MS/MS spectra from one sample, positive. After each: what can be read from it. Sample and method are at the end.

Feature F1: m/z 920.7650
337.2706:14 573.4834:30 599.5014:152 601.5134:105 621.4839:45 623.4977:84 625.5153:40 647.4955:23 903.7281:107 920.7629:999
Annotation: Composition C59H102NO6+; not identified further. tR 10.1 min.

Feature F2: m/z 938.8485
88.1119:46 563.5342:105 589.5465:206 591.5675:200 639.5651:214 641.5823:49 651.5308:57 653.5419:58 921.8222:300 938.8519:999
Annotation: Losses from the precursor: NH3 to 921.8222. By mass alone: 88.1119 C5H14N+. No confident formula. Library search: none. tR 11.0 min.

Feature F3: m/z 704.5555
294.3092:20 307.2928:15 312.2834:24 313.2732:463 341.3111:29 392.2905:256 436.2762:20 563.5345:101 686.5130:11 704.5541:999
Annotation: Lipid PE O-34:1 (C39H78NO7P, [M+H]+); chains and positions are not fixed. A better scan would help confirm this. tR 7.6 min.
Assigned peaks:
  313.2732 C19H37O3+
  392.2905 C20H43NO4P+
  704.5541 C39H79NO7P+ (precursor)

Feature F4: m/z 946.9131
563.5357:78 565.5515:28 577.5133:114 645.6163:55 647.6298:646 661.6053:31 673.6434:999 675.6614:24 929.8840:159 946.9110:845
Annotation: Composition C61H120NO5+; not identified further. tR 11.8 min.

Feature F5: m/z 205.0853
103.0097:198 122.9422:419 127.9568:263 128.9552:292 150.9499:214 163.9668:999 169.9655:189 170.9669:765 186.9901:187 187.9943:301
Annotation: Ion formula probably C12H13O3+. This spectrum alone may not be enough to confirm it. Much of the strong signal is not assigned to this ion. tR 9.6 min.

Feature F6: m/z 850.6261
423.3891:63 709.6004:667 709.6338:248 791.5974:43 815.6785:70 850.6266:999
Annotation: Ion formula probably C49H89NO8P+. tR 8.0 min.

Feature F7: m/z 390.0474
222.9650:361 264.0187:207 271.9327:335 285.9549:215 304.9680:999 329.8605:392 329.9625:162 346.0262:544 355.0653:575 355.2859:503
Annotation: Reads as inorganic or metal-containing ion. tR 16.8 min.

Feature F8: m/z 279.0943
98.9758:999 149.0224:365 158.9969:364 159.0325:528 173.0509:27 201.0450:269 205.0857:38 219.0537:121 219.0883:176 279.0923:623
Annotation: Composition C18H16OP+; not identified further. Much of the strong signal is not assigned to this ion. tR 7.8 min.

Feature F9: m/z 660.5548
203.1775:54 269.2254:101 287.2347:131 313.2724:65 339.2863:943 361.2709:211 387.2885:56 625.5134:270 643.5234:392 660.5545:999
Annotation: Ion formula probably C39H75NNaO5+. Another ion of the same compound would help confirm this. tR 7.7 min.
Assigned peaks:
  269.2254 C20H29+
  313.2724 C19H37O3+
  339.2863 C19H40NaO3+
  643.5234 C39H72NaO5+ (NH3 lost)
  660.5545 C39H75NNaO5+ (precursor)

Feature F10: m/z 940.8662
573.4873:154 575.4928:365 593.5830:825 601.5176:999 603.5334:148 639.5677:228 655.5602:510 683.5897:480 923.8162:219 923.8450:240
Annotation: No confident formula. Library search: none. tR 11.2 min.

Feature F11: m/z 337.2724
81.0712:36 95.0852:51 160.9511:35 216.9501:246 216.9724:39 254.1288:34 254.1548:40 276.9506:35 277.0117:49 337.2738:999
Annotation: Ion formula probably C21H37O3+. tR 8.6 min.

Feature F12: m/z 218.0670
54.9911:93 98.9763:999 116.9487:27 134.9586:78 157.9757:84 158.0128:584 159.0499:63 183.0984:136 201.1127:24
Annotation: Reads as calcium adduct ion (CaC5H17NO4Na+). tR 11.1 min.

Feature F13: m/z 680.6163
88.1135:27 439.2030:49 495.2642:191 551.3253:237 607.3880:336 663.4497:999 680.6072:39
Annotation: Ion formula probably C42H82NO5+. This spectrum alone may not be enough to confirm it. Much of the strong signal is not assigned to this ion. tR 7.6 min.

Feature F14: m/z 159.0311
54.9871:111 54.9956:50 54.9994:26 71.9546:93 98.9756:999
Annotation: Reads as inorganic or metal-containing ion. tR 11.3 min.

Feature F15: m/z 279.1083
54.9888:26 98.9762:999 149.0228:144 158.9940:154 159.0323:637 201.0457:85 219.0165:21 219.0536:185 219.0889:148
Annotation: Reads as metal adduct ion. tR 17.7 min.

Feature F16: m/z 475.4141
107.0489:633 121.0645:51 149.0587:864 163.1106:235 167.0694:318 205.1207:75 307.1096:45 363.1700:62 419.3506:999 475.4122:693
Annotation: Tentatively octadecyl 3-(3-tert-butyl-4-hydroxyphenyl)propanoate, CCCCCCCCCCCCCCCCCCOC(=O)CCc1ccc(O)c(C(C)(C)C)c1 or a related isomer (C31H54O3, [M+H]+). Likely class: Fatty Acyls. tR 8.2 min.
Assigned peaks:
  107.0489 C7H7O+
  121.0645 C8H9O+
  149.0587 C9H9O2+
  163.1106 C11H15O+
  167.0694 C9H11O3+
  205.1207 C13H17O2+
  419.3506 C27H47O3+ (C4H8 lost)
  475.4122 C31H55O3+ (precursor)
Structure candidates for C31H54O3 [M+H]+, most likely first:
  octadecyl 3-(3-tert-butyl-4-hydroxyphenyl)propanoate, CCCCCCCCCCCCCCCCCCOC(=O)CCc1ccc(O)c(C(C)(C)C)c1 (58%)
  tetradecyl 3-(3,5-ditert-butyl-4-hydroxyphenyl)propanoate, CCCCCCCCCCCCCCOC(=O)CCc1cc(C(C)(C)C)c(O)c(C(C)(C)C)c1 (6%)
  octadecan-2-yl 3-(3-tert-butyl-4-hydroxyphenyl)propanoate, CCCCCCCCCCCCCCCCC(C)OC(=O)CCc1ccc(O)c(C(C)(C)C)c1 (4%)
  octadecyl 3-(2-tert-butyl-4-hydroxyphenyl)propanoate, CCCCCCCCCCCCCCCCCCOC(=O)CCc1ccc(O)cc1C(C)(C)C (4%)
  none of these (28%)

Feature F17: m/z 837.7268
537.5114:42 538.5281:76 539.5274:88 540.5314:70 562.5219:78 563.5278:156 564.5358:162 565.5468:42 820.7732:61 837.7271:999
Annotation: Ion formula probably C53H98NaO5+. Another ion of the same compound would help confirm this. tR 10.8 min.

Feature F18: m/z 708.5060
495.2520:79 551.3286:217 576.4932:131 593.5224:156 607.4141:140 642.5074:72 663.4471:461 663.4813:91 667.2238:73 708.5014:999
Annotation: Losses from the precursor: C2H7N to 663.4471. No confident formula. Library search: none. tR 7.7 min.

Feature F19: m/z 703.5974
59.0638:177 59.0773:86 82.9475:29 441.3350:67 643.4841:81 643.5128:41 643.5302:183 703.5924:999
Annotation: Ion formula probably C43H79N2O5+. Another ion of the same compound would help confirm this. tR 8.1 min.

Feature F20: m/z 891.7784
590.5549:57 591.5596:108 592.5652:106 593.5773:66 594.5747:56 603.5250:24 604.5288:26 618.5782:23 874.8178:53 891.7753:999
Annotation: Ion formula probably C57H104NaO5+. Another ion of the same compound would help confirm this. tR 11.0 min.

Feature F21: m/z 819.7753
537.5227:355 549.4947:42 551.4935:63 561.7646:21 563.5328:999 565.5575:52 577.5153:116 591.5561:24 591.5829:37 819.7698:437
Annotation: Ion formula probably C53H103O5+. Another ion of the same compound would help confirm this. Much of the strong signal is not assigned to this ion. tR 11.0 min.

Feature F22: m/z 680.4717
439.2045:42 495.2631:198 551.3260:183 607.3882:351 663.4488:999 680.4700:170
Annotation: Formula candidates: C35H70NO9S+ (score 0.48, explains 92%). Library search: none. tR 12.1 min.

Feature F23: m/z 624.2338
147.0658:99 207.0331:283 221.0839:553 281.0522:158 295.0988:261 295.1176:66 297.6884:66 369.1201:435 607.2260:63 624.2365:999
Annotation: Reads as siloxane background ion. tR 8.3 min.

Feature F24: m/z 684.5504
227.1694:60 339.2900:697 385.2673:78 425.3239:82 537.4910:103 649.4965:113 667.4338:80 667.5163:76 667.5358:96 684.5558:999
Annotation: Ion formula probably C43H74NO5+. tR 7.6 min.
Assigned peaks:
  339.2900 C21H39O3+
  425.3239 C25H45O5+
  537.4910 C37H63NO+•
  684.5558 C43H74NO5+ (precursor)

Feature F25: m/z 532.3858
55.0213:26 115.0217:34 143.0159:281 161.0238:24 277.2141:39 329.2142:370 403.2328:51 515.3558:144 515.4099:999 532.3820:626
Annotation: Ion formula probably C28H54NO8+. A better scan would help confirm this. tR 13.8 min.

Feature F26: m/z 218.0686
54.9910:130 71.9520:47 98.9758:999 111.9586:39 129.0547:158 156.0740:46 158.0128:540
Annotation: Reads as calcium adduct ion (CaC5H17NO4Na+). tR 9.7 min.

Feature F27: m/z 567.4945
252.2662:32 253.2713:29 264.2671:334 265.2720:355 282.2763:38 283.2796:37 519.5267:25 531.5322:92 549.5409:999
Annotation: Composition C35H67O5+; not identified further. Much of the strong signal is not assigned to this ion. tR 7.5 min.

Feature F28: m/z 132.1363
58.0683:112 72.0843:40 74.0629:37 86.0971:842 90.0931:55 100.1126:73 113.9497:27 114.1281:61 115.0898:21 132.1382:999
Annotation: No confident formula. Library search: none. tR 11.1 min.

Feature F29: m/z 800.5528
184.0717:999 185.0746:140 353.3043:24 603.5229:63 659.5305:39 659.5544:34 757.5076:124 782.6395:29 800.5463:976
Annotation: Ion formula probably C45H80NNaO7P+. Another ion of the same compound would help confirm this. tR 7.4 min.

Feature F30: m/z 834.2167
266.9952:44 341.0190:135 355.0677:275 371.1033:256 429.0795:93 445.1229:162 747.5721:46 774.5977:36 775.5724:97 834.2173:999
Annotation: Reads as siloxane background ion. tR 7.4 min.

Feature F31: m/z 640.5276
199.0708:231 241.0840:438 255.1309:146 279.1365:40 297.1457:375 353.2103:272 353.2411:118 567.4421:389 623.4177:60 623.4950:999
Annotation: Ion formula probably C41H70NO4+. Another ion of the same compound would help confirm this. tR 9.7 min.

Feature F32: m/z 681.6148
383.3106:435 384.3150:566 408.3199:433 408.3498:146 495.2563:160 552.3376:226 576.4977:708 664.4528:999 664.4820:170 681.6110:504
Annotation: Ion formula probably C41H81N2O5+. Another ion of the same compound would help confirm this. Much of the strong signal is not assigned to this ion. tR 8.5 min.

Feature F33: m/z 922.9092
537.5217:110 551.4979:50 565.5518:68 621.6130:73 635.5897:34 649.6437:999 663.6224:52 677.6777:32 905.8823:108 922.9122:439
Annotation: Composition C59H120NO5+; not identified further. tR 12.2 min.

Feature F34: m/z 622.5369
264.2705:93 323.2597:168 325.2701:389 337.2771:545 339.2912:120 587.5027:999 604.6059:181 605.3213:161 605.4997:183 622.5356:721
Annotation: Composition C38H72NO5+; not identified further. Likely class: Glycerolipids. A better scan would help confirm this. tR 7.5 min.
Assigned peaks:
  323.2597 C23H33N+•
  337.2771 C24H35N+•
  339.2912 C24H37N+•
  587.5027 C38H67O4+ (H2O + NH3 lost)
  622.5356 C38H72NO5+ (precursor)

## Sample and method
Organism or sample type: Homo sapiens
Material: plasma
Data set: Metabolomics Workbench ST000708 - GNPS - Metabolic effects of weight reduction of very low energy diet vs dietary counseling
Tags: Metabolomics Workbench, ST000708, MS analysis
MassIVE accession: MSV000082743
